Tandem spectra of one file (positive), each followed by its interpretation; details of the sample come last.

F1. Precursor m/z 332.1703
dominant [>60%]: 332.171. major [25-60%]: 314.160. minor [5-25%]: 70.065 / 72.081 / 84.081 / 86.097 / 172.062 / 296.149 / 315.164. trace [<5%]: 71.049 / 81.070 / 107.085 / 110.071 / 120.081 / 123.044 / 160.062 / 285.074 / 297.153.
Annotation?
Neutral losses: H2O to 314.160, 2 H2O to 296.149. By mass alone: 120.081 C8H10N+, 86.097 C5H12N+, 84.081 C5H10N+, 72.081 C4H10N+, 70.065 C4H8N+. Commonly read as 84.081 (lysine or pipecolate immonium), though other structures fit. No formula scored well. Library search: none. Observed at 2.4 min.

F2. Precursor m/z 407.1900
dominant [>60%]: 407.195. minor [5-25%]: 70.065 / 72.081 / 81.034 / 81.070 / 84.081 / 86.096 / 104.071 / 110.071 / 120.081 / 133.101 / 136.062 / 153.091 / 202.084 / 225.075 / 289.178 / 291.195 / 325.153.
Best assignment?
By mass alone: 133.101 C10H13+, 120.081 C8H10N+, 104.071 C4H10NO2+, 86.096 C5H12N+, 84.081 C5H10N+, 81.070 C6H9+, 72.081 C4H10N+, 70.065 C4H8N+. Commonly read as 120.081 (phenylalanine immonium), 86.096 (leucine or isoleucine immonium), 84.081 (lysine or pipecolate immonium), though other structures fit. No formula scored well. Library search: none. Observed at 2.7 min.

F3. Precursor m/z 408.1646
dominant [>60%]: 355.118 [C20H19O6+ (loss of 2 H2O + NH3)]. major [25-60%]: 313.106 [C18H17O5+ (loss of C2H9NO3)] / 356.121. minor [5-25%]: 70.065 / 81.070 [C6H9+] / 84.081 / 147.044 [C9H7O2+] / 168.138 [C10H18NO+] / 196.133 [C11H18NO2+] / 253.111 / 271.095 [C16H15O4+ (loss of C4H11NO4)] / 281.080 [C17H13O4+ (loss of C3H13NO4)] / 314.110 / 373.129 [C20H21O7+ (loss of H2O + NH3)]. trace [<5%]: 107.085 [C8H11+] / 273.184 [C18H25O2+ (loss of C2HNO6)] / 291.194 / 374.131.
Annotation?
Likely formula C20H22O8 ([M+NH4]+, ion C20H26NO8+). (p = 0.72). Observed at 3.0 min.
Structure candidates for C20H22O8 [M+NH4]+, most likely first: 0.43 COc1cc(CCC(=O)O)cc(-c2cc(CCC(=O)O)cc(OC)c2O)c1O; 0.05 COc1ccc(-c2c(C(=O)O)cc(OC)c(OC)c2OC)c(CCC(=O)O)c1; 0.52 none of these

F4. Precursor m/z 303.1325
dominant [>60%]: 180.102 [C10H14NO2+ (loss of C6H5NO2)]. major [25-60%]: 257.128 [C15H17N2O2+ (loss of CH2O2)] / 285.123 [C16H17N2O3+ (loss of H2O)]. minor [5-25%]: 124.076 [C7H10NO+ (loss of C9H9NO3)] / 136.039 [C7H6NO2+ (loss of C9H13NO2)] / 181.105 / 243.113 [C14H15N2O2+ (loss of C2H4O2)] / 286.128. trace [<5%]: 81.070 / 95.085 / 107.049 / 120.081 / 138.091 [C8H12NO+ (loss of C8H7NO3)] / 229.133 / 256.093 / 256.120 / 258.134 / 303.133 [C16H19N2O4+ (precursor)].
What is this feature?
Likely formula C16H18N2O4 ([M+H]+, ion C16H19N2O4+). (p = 0.89). Observed at 3.0 min.
Structure candidates for C16H18N2O4 [M+H]+, most likely first: 0.17 C=CC1=C(C)C(=CC2=C(C)C(CCC(=O)O)C(=O)N2)NC1=O; 0.83 none of these

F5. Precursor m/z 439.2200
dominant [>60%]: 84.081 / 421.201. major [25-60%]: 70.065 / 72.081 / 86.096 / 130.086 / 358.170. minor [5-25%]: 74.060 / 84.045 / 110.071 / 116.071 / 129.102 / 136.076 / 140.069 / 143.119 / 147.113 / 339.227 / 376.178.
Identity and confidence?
By mass alone: 143.119 C7H15N2O+, 116.071 C5H10NO2+, 86.096 C5H12N+, 84.081 C5H10N+, 84.045 C4H6NO+, 74.060 C3H8NO+, 72.081 C4H10N+, 70.065 C4H8N+. Commonly read as 86.096 (leucine or isoleucine immonium), 84.081 (lysine or pipecolate immonium), 70.065 (proline immonium), though other structures fit. No formula scored well. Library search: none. Observed at 1.4 min.

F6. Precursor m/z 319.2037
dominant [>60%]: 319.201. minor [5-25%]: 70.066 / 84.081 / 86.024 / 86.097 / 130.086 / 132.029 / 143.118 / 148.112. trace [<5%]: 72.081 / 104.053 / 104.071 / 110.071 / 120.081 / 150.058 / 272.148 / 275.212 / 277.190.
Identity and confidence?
By mass alone: 120.081 C8H10N+, 104.071 C4H10NO2+, 86.097 C5H12N+, 86.024 C3H4NO2+, 84.081 C5H10N+, 72.081 C4H10N+, 70.066 C4H8N+. Commonly read as 120.081 (phenylalanine immonium), 86.097 (leucine or isoleucine immonium), 84.081 (lysine or pipecolate immonium), though other structures fit. No formula scored well. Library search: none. Observed at 1.8 min.

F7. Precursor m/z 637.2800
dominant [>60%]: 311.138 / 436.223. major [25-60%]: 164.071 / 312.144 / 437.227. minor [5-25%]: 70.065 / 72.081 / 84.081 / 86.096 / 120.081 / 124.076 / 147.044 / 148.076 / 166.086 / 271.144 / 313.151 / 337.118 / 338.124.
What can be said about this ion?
By mass alone: 120.081 C8H10N+, 86.096 C5H12N+, 84.081 C5H10N+, 72.081 C4H10N+, 70.065 C4H8N+. Commonly read as 86.096 (leucine or isoleucine immonium), though other structures fit. No formula scored well. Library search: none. Observed at 2.9 min.

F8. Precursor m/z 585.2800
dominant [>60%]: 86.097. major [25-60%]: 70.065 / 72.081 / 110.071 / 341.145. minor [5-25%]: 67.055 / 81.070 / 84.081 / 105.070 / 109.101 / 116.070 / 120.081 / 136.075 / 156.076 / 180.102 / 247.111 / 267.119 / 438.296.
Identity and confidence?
By mass alone: 120.081 C8H10N+, 116.070 C5H10NO2+, 109.101 C8H13+, 105.070 C8H9+, 86.097 C5H12N+, 84.081 C5H10N+, 81.070 C6H9+, 72.081 C4H10N+, 70.065 C4H8N+, 67.055 C5H7+. Commonly read as 120.081 (phenylalanine immonium), 86.097 (leucine or isoleucine immonium), 84.081 (lysine or pipecolate immonium), though other structures fit. No formula scored well. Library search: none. Observed at 3.0 min.

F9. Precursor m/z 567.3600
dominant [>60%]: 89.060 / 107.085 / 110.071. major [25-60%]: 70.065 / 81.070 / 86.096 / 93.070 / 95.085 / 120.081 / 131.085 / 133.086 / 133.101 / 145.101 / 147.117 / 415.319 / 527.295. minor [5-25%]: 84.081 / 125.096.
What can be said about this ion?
By mass alone: 147.117 C11H15+, 145.101 C11H13+, 133.101 C10H13+, 131.085 C10H11+, 125.096 C8H13O+, 120.081 C8H10N+, 107.085 C8H11+, 95.085 C7H11+, 93.070 C7H9+, 89.060 C4H9O2+, 86.096 C5H12N+, 84.081 C5H10N+, 81.070 C6H9+, 70.065 C4H8N+. Commonly read as 120.081 (phenylalanine immonium), 89.060 (polyethylene glycol unit), 84.081 (lysine or pipecolate immonium), though other structures fit. No formula scored well. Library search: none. Observed at 3.4 min.

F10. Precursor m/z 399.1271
dominant [>60%]: 70.065 [C4H8N+] / 86.097 [C5H12N+]. major [25-60%]: 72.081 [C4H10N+] / 84.081 [C5H10N+] / 110.071 [C5H8N3+] / 120.081 [C8H10N+] / 215.140 / 399.125 [C17H20N4NaO6+ (precursor)]. minor [5-25%]: 71.049 [C4H7O+] / 84.044 [C4H6NO+] / 116.071 [C5H10NO2+] / 129.102 [C6H13N2O+] / 130.086 [C6H12NO2+] / 147.113 [C6H15N2O2+] / 156.076 [C6H10N3O2+] / 159.092 [C10H11N2+] / 170.060 [C11H8NO+] / 352.224.
What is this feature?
Likely Riboflavin, Cc1cc2nc3c(=O)[nH]c(=O)nc-3n(CC(O)C(O)C(O)CO)c2cc1C or a close isomer (C17H20N4O6, [M+Na]+). This ion alone may not settle the call. (p = 0.72). Observed at 2.0 min.

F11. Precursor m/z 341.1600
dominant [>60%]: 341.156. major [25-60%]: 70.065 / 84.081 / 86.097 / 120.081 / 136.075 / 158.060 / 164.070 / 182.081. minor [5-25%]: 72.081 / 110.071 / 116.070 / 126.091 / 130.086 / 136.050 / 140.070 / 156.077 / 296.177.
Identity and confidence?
By mass alone: 120.081 C8H10N+, 116.070 C5H10NO2+, 86.097 C5H12N+, 84.081 C5H10N+, 72.081 C4H10N+, 70.065 C4H8N+. Commonly read as 120.081 (phenylalanine immonium), 86.097 (leucine or isoleucine immonium), 84.081 (lysine or pipecolate immonium), though other structures fit. Ranked ion formulas (unconfirmed): C18H21N4O3+ (88% of fragment height). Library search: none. Observed at 2.4 min.

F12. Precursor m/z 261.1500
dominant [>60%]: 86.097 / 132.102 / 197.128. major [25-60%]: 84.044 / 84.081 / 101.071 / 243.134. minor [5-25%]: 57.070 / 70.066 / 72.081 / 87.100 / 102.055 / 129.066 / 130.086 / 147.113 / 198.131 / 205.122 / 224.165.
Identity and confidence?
By mass alone: 70.066 C4H8N+, 57.070 C4H9+. No formula scored well. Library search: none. Observed at 0.7 min.

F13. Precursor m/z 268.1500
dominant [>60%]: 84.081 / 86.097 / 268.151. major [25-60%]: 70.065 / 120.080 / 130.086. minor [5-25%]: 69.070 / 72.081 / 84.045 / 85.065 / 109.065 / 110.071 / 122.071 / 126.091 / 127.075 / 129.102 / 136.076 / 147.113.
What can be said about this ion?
By mass alone: 72.081 C4H10N+, 70.065 C4H8N+, 69.070 C5H9+. Commonly read as 70.065 (proline immonium), though other structures fit. Ranked ion formulas (unconfirmed): C9H22N3O6+ (100% of fragment height). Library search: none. Observed at 1.7 min.

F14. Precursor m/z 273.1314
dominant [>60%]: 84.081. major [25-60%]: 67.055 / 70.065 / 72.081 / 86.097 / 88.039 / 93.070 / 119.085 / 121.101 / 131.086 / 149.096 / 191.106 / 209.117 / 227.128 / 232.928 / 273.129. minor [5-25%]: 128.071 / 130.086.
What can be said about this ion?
By mass alone: 131.086 C10H11+, 119.085 C9H11+, 93.070 C7H9+, 88.039 C3H6NO2+, 86.097 C5H12N+, 84.081 C5H10N+, 72.081 C4H10N+, 70.065 C4H8N+, 67.055 C5H7+. Commonly read as 86.097 (leucine or isoleucine immonium), 84.081 (lysine or pipecolate immonium), 70.065 (proline immonium), though other structures fit. No formula scored well. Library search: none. Observed at 1.9 min.

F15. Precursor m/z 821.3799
dominant [>60%]: 177.055 [C10H9O3+]. major [25-60%]: 147.044 [C9H7O2+] / 235.144 [C13H19N2O2+] / 265.154 [C14H21N2O3+] / 411.191 [C23H27N2O5+]. minor [5-25%]: 145.028 [C9H5O2+] / 178.058 / 218.118 [C13H16NO2+] / 236.147 / 412.195. trace [<5%]: 72.081 [C4H10N+] / 86.096 / 89.107 / 248.128 / 261.123 [C14H17N2O3+] / 266.157 / 291.133 / 433.172.
Annotation?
Best ion formula, uncertain: C46H53N4O10+. (p = 0.90). Observed at 3.1 min.
Structure candidates for C23H26N2O5 [2M+H]+, most likely first: 0.30 COc1cc(C=CC(=O)NCCCCNC(=O)C=Cc2ccc(O)cc2)ccc1O; 0.04 Coumaroyl feruloylputrescine, COc1cc(C=CC(=O)N(CCCCN)C(=O)C=Cc2ccc(O)cc2)ccc1O; 0.66 none of these

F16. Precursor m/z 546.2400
dominant [>60%]: 70.065 [C4H8N+] / 86.097 [C5H12N+] / 110.071 [C5H8N3+] / 466.291. major [25-60%]: 72.081 [C4H10N+] / 84.081 [C5H10N+] / 116.071 [C5H10NO2+] / 120.081 [C8H10N+] / 156.077 [C6H10N3O2+] / 239.176 [C13H23N2O2+] / 546.244 [C22H36N5O11+ (precursor)]. minor [5-25%]: 74.060 [C3H8NO+] / 136.076 [C8H10NO+] / 267.170 [C14H23N2O3+] / 418.270 / 420.286 / 464.277 / 467.295.
Which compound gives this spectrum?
Best ion formula, uncertain: C22H36N5O11+. The call may need more than this one scan. (p = 0.60). Observed at 2.6 min.
Structure candidates for C22H35N5O11 [M+H]+, most likely first: 0.12 CC(C)C(NC(=O)C(N)CC(=O)O)C(=O)N1CCCC1C(=O)NC(CO)C(=O)NC(CCC(=O)O)C(=O)O (in silico); 0.88 none of these

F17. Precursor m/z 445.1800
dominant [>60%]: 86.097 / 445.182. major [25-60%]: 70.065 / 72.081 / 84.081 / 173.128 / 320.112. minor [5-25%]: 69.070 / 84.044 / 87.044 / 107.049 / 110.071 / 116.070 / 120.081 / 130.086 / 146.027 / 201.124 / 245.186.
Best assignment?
By mass alone: 120.081 C8H10N+, 116.070 C5H10NO2+, 110.071 C5H8N3+, 87.044 C4H7O2+, 86.097 C5H12N+, 84.081 C5H10N+, 84.044 C4H6NO+, 72.081 C4H10N+, 70.065 C4H8N+, 69.070 C5H9+. Commonly read as 120.081 (phenylalanine immonium), 86.097 (leucine or isoleucine immonium), 84.081 (lysine or pipecolate immonium), though other structures fit. Ranked ion formulas (unconfirmed): C19H29N2O10+ (90% of fragment height); C23H29N2O5S+ (96% of fragment height). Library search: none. Observed at 2.7 min.

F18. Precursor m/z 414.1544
dominant [>60%]: 177.055 [C10H9O3+]. major [25-60%]: 145.028 [C9H5O2+] / 220.097 [C12H14NO3+ (loss of C10H10O4)]. minor [5-25%]: 178.058. trace [<5%]: 95.086 / 117.033 / 146.032 / 221.100.
Identity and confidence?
Likely formula C22H23NO7 ([M+H]+, ion C22H24NO7+). Class: Cinnamic acids and derivatives. (p = 0.71). Observed at 3.6 min.

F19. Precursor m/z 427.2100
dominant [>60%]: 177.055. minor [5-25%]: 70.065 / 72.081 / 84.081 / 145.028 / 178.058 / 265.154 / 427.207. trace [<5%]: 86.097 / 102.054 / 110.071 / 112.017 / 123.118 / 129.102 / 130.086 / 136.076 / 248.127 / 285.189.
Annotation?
By mass alone: 84.081 C5H10N+, 72.081 C4H10N+, 70.065 C4H8N+. Commonly read as 84.081 (lysine or pipecolate immonium), though other structures fit. No formula scored well. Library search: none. Observed at 0.7 min.

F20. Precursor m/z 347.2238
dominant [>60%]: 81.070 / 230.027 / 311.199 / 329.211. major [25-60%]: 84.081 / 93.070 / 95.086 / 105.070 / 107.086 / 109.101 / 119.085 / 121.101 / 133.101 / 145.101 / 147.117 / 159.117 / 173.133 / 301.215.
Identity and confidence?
By mass alone: 173.133 C13H17+, 159.117 C12H15+, 147.117 C11H15+, 145.101 C11H13+, 133.101 C10H13+, 119.085 C9H11+, 109.101 C8H13+, 107.086 C8H11+, 105.070 C8H9+, 95.086 C7H11+, 93.070 C7H9+, 84.081 C5H10N+, 81.070 C6H9+. Commonly read as 84.081 (lysine or pipecolate immonium), though other structures fit. No formula scored well. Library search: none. Observed at 2.9 min.

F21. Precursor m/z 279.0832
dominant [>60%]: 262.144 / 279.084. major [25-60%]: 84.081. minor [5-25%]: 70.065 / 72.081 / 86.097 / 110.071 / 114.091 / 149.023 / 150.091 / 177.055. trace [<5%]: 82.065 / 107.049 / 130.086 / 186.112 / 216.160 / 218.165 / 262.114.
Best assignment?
By mass alone: 72.081 C4H10N+, 70.065 C4H8N+. Commonly read as 70.065 (proline immonium), though other structures fit. No formula scored well. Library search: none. Observed at 1.8 min.

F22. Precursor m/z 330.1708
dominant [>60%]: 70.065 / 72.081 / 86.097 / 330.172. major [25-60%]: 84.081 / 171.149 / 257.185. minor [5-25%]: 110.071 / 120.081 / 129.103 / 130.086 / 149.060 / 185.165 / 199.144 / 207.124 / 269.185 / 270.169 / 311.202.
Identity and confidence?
By mass alone: 129.103 C6H13N2O+, 120.081 C8H10N+, 86.097 C5H12N+, 84.081 C5H10N+, 72.081 C4H10N+, 70.065 C4H8N+. Commonly read as 120.081 (phenylalanine immonium), 86.097 (leucine or isoleucine immonium), 84.081 (lysine or pipecolate immonium), though other structures fit. No formula scored well. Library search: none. Observed at 2.0 min.

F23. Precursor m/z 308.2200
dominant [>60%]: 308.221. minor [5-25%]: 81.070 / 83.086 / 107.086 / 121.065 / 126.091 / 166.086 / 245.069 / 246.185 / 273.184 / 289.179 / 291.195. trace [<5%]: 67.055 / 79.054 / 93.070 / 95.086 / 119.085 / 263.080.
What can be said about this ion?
Neutral losses: NH3 to 291.195, H2O + NH3 to 273.184. By mass alone: 119.085 C9H11+, 107.086 C8H11+, 95.086 C7H11+, 93.070 C7H9+, 83.086 C6H11+, 81.070 C6H9+, 79.054 C6H7+, 67.055 C5H7+. No formula scored well. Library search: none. Observed at 2.7 min.

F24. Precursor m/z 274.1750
dominant [>60%]: 126.022 / 149.060 [C9H9O2+ (loss of C3H15N3O2)]. major [25-60%]: 115.087 [C5H11N2O+ (loss of C7H13NO3)] / 121.065 [C8H9O+ (loss of C4H15N3O3)]. minor [5-25%]: 72.081 [C4H10N+] / 84.081 [C5H10N+ (loss of C7H14N2O4)] / 86.096 [C5H12N+ (loss of C7H12N2O4)] / 107.049 [C7H7O+ (loss of C5H17N3O3)] / 108.011 / 132.102 [C6H14NO2+ (loss of C6H10N2O2)] / 143.082 [C6H11N2O2+ (loss of C6H13NO2)] / 150.063 / 203.139 [C9H19N2O3+ (loss of C3H5NO)] / 232.928. trace [<5%]: 70.065 [C4H8N+] / 116.070 [C5H10NO2+ (loss of C7H14N2O2)] / 122.068 / 133.032.
Which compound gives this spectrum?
Likely formula C12H23N3O4 ([M+H]+, ion C12H24N3O4+). (p = 0.93). Observed at 1.0 min.

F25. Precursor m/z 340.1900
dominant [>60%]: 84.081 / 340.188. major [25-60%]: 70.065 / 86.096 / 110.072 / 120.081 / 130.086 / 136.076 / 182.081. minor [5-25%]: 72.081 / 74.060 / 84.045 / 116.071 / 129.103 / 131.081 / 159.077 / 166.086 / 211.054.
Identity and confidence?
Ranked ion formulas (unconfirmed): C21H26NO3+ (83% of fragment height). Under C21H26NO3+: peaks explained: 182.081 C9H12NO3+, 166.086 C9H12NO2+, 136.076 C8H10NO+, 130.086 C6H12NO2+, 120.081 C8H10N+, 116.071 C5H10NO2+, 86.096 C5H12N+, 84.081 C5H10N+, 84.045 C4H6NO+, 74.060 C3H8NO+, 72.081 C4H10N+, 70.065 C4H8N+. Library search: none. Observed at 0.5 min.

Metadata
Organism or sample type: Mus musculus
MS platform: Q Exactive
Preparation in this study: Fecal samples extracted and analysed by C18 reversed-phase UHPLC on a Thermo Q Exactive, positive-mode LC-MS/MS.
Method: C18 RP UHPLC, Q Exactive, positive mode
Treatment: sleep disruption
Time: before sleep disruption
Material: feces
Strain: C57BL/6N
Latitude and longitude as deposited: 42.06 N, 87.67 W
Medium: regular chow diet
Title: ONR MouseStudy
MassIVE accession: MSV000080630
